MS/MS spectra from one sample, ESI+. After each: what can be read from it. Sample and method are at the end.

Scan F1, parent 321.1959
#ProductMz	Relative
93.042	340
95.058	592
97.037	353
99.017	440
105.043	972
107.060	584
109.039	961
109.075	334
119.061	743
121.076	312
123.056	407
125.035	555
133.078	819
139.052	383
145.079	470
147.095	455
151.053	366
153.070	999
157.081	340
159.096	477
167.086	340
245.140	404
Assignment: Low-mass fragments fit 123.056 C6H7N2O+, 119.061 C7H7N2+. Formula: undetermined. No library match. Eluted at 3.5 min.

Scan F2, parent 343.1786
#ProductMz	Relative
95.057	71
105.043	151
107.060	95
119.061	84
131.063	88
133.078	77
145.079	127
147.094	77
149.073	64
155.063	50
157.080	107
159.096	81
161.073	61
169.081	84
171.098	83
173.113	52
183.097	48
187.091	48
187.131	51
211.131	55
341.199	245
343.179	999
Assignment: Low-mass fragments fit 119.061 C7H7N2+. Formula: undetermined. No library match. Eluted at 3.6 min.

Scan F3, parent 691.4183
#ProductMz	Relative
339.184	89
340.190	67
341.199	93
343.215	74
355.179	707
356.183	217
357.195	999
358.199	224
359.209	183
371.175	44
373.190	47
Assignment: Ranked ion formulas (unconfirmed): C37H59N2O10+ (score 0.20, explains 100%). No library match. Eluted at 3.6 min.

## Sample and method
Species: Sarcophyton glaucum
Acquired on: maXis
Preparation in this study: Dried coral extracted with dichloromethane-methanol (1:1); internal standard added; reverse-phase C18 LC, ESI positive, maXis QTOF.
Study design: Soft coral Sarcophyton colonies were collected at many reef sites and extracted for untargeted LC-MS/MS metabolomics. The design allows comparison of chemistry between two species and between genetic clades of S. glaucum.
Sample: genotype: clade D; method: C18 reverse phase, ESI positive, maXis; extract: dichloromethane-methanol (1:1); material: soft coral tissue, dried; latitude and longitude as deposited: 7.70 N, 134.56 E
Dataset: Sarcophyton coral samples from Palau
